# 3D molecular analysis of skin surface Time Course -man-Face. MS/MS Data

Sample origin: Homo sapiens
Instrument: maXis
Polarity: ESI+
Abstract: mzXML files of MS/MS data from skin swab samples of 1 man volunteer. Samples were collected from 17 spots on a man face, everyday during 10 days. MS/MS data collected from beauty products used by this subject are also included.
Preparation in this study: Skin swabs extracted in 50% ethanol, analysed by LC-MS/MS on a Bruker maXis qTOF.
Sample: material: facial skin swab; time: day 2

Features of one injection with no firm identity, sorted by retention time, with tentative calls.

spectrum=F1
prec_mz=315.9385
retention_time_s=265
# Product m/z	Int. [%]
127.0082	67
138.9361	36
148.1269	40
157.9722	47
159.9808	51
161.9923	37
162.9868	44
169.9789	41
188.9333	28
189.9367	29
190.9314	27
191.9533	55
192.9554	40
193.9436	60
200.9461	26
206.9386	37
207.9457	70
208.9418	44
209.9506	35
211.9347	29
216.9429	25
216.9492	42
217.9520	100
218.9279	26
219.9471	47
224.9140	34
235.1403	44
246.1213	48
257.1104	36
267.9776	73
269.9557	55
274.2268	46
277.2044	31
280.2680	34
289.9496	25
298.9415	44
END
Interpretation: Likely inorganic or metal-containing ion. Confidence 0.65.

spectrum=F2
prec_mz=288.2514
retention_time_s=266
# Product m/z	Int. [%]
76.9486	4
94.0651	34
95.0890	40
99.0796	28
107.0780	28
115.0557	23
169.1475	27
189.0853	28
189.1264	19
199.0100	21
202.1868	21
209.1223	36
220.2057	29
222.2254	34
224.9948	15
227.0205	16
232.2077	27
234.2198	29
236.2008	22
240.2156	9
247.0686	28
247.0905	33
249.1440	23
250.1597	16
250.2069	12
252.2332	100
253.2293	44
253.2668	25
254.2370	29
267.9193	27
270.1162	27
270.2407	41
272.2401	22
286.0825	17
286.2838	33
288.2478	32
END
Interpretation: Best ion formula, uncertain: C16H34NO3+. Some main peaks are unassigned, so the spectrum may be mixed.

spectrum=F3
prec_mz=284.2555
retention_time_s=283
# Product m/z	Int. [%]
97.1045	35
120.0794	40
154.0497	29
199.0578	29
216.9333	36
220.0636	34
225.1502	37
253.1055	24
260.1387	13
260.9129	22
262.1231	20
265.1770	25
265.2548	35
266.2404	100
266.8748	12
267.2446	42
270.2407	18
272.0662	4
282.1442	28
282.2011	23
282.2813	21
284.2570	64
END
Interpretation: Best ion formula, uncertain: C17H34NO2+. A better scan would help confirm this. Some main peaks are unassigned, so the spectrum may be mixed.

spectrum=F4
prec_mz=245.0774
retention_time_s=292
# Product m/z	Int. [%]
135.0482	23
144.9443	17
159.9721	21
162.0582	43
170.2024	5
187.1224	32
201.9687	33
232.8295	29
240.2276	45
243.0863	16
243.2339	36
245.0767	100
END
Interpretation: Best ion formula, uncertain: C12H14NaO4+. Some main peaks are unassigned, so the spectrum may be mixed.

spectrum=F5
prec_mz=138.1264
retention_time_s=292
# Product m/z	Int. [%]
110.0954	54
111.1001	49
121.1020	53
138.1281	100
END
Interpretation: Best ion formula, uncertain: C9H16N+. A better scan would help confirm this. Confidence 0.72.
Assigned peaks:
110.0954 C7H12N+
121.1020 C9H13+
138.1281 C9H16N+ (precursor)
Chance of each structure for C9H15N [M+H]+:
Triallylamine, C=CCN(CC=C)CC=C 26%
something else 74%

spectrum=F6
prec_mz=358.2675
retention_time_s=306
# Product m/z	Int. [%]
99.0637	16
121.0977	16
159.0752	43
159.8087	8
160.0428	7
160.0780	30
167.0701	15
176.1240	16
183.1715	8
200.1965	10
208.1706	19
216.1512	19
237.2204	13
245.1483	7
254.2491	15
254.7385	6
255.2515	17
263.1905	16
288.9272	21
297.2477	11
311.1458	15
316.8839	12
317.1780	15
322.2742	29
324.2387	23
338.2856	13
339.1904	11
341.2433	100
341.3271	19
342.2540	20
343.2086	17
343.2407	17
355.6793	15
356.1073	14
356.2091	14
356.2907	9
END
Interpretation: Composition C18H36N3O4+; not identified further. A better scan would help confirm this.

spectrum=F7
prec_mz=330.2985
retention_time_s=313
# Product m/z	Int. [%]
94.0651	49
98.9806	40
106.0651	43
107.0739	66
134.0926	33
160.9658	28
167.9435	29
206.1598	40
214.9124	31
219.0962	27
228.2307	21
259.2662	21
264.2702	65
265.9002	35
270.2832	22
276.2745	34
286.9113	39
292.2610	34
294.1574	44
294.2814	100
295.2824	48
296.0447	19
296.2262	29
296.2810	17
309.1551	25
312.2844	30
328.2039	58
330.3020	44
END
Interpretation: Best ion formula, uncertain: C19H40NO3+. A better scan would help confirm this. Some main peaks are unassigned, so the spectrum may be mixed.

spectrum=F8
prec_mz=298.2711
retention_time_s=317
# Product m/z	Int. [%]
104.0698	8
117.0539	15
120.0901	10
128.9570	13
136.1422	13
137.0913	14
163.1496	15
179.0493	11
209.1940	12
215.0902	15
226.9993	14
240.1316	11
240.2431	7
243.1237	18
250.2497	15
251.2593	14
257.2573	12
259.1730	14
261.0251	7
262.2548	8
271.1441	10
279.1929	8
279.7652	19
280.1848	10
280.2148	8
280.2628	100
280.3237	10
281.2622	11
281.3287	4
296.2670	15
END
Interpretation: Best ion formula, uncertain: C18H36NO2+. Some main peaks are unassigned, so the spectrum may be mixed.

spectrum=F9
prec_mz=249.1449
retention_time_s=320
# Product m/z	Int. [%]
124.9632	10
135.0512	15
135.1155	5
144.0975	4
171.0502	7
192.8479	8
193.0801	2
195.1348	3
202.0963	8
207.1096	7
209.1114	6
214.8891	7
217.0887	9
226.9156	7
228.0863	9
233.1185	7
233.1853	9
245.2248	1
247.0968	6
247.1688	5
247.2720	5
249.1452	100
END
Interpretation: Best ion formula, uncertain: C13H22NaO3+. Another ion of the same compound would help confirm this.

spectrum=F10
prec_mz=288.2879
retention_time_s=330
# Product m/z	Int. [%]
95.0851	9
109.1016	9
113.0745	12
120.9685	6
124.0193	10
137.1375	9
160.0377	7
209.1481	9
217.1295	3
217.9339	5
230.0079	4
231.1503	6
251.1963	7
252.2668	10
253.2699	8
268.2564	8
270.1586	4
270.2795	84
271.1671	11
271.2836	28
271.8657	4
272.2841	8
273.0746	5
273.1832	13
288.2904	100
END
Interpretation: Best ion formula, uncertain: C17H38NO2+. Confidence 0.57.
Assigned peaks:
95.0851 C7H11+
109.1016 C8H13+
252.2668 C17H34N+
270.2795 C17H36NO+
288.2904 C17H38NO2+ (precursor)

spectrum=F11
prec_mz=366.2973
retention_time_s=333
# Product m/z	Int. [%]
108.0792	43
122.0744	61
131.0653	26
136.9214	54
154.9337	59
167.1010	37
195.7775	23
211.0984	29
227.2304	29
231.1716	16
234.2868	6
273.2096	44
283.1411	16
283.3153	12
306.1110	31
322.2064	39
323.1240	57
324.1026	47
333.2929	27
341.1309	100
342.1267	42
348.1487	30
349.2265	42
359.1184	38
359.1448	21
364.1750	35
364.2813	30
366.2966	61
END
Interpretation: Composition C20H41NNaO3+; not identified further. Another ion of the same compound would help confirm this. Some main peaks are unassigned, so the spectrum may be mixed.

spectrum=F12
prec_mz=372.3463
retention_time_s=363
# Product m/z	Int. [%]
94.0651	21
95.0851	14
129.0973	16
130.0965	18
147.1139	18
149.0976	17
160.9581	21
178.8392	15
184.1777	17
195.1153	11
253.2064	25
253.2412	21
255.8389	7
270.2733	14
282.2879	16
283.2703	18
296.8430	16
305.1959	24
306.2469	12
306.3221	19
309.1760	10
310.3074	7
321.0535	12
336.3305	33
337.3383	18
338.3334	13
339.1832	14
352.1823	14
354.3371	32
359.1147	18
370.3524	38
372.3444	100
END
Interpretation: Best ion formula, uncertain: C22H46NO3+. A better scan would help confirm this. Some main peaks are unassigned, so the spectrum may be mixed.

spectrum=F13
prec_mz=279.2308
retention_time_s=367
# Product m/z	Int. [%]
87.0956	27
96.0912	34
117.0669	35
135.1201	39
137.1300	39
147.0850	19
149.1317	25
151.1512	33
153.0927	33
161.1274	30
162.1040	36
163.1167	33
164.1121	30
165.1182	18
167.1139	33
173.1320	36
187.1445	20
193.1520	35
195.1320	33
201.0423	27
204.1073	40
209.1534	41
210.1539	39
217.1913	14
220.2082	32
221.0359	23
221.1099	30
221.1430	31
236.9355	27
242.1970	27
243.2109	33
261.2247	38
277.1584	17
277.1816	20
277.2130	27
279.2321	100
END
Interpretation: Best ion formula, uncertain: C18H31O2+. A better scan would help confirm this. Some main peaks are unassigned, so the spectrum may be mixed.

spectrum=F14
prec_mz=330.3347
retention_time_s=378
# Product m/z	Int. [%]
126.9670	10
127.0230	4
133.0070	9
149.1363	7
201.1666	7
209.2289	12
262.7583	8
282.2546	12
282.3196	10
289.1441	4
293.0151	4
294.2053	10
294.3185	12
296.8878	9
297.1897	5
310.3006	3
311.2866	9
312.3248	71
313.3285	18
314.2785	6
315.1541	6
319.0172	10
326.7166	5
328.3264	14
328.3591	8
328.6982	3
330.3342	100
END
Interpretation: Best ion formula, uncertain: C20H44NO2+. A better scan would help confirm this.

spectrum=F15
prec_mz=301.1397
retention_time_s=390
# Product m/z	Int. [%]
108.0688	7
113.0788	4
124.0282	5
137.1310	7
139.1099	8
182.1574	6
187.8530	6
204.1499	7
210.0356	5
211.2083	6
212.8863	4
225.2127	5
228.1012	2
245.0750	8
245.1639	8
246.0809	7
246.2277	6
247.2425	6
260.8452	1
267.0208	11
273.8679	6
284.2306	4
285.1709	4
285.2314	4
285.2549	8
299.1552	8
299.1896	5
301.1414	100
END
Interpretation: Best ion formula, uncertain: C16H22NaO4+.

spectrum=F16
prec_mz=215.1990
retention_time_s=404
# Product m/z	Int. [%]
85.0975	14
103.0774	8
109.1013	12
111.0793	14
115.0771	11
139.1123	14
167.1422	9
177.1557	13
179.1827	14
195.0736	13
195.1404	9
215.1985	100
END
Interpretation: Best ion formula, uncertain: C13H27O2+. A better scan would help confirm this.
